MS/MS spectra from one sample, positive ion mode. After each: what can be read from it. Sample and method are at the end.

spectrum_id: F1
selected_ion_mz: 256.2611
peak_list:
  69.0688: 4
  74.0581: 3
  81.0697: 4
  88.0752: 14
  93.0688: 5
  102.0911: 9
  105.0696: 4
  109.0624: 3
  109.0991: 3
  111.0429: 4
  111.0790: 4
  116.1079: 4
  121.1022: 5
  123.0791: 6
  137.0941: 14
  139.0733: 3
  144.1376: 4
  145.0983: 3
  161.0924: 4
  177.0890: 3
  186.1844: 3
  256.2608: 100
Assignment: Likely formula C16H33NO ([M+H]+, ion C16H34NO+). Likely class: Fatty Acyls. It comes off at 470 s.
Possible structures for C16H33NO [M+H]+ (probability): Palmitamide, CCCCCCCCCCCCCCCC(N)=O: 0.48 | none of these: 0.52

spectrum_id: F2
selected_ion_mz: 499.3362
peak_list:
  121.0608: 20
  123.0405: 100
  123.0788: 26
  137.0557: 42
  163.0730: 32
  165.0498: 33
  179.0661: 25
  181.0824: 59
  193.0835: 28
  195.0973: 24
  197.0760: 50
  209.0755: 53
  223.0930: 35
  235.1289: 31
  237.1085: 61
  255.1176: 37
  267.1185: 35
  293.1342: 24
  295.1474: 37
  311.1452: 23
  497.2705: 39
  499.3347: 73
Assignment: Formula: undetermined. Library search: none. It comes off at 483 s.

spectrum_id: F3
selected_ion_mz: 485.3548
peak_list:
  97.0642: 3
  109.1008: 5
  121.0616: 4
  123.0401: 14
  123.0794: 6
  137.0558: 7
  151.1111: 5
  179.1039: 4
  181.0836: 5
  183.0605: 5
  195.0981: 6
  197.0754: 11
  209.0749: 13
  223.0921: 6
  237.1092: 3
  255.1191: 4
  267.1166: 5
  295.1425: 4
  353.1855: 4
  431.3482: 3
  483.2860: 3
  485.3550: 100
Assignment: Likely formula C29H50O4 ([M+Na]+, ion C29H50NaO4+). Another ion of the same compound would help confirm this. It comes off at 494 s.

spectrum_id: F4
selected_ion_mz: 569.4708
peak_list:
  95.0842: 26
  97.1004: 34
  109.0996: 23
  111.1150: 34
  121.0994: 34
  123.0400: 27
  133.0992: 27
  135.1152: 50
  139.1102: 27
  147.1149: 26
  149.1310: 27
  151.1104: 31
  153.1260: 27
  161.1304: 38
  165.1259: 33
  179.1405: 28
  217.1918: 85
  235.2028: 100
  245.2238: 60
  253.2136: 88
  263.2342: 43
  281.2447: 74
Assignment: Ion formula probably C34H65O6+. Another ion of the same compound would help confirm this. It comes off at 495 s.

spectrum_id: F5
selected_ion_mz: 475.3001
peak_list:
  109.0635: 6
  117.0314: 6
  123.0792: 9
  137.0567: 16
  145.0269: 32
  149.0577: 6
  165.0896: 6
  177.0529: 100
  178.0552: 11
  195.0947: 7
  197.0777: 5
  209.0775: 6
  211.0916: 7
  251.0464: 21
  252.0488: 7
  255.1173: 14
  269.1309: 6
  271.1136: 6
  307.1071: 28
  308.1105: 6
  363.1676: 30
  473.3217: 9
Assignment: Ion formula probably C28H44O4P+. The call may need more than this one scan. It comes off at 470 s.

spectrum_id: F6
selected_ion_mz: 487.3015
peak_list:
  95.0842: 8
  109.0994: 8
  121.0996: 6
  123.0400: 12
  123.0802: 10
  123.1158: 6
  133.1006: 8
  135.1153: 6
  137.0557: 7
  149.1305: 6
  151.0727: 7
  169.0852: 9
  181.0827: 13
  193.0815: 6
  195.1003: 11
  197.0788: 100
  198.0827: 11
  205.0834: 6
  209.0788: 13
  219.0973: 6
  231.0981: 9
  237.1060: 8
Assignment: Ion formula probably C29H43O6+. It comes off at 473 s.

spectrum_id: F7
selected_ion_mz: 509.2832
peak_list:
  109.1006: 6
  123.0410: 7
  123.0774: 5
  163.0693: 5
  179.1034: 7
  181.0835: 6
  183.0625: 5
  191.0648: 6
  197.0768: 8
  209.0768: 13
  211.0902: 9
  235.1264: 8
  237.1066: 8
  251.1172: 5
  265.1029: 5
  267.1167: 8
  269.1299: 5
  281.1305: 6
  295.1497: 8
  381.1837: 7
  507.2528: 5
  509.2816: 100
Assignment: Ion formula probably C29H42NaO6+. Another ion of the same compound would help confirm this. It comes off at 474 s.

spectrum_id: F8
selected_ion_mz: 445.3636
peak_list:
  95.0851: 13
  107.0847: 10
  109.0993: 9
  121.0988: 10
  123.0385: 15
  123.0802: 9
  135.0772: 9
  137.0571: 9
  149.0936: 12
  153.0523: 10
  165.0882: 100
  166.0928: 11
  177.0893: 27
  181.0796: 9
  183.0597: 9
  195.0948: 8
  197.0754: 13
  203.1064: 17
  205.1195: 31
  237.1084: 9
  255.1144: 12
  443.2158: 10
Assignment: Ion formula C29H49O3+; adduct and structure open. This scan alone may not settle the call. Much of the strong signal is not assigned to this ion. It comes off at 493 s.

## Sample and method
Sample origin: Mus musculus
Mass spectrometer: maXis
Preparation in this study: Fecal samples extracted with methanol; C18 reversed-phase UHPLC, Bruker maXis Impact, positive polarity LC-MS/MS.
Extract: methanol
Material: feces
Method: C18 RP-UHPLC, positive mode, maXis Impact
Dataset: SEED Mouse Fecal
Repository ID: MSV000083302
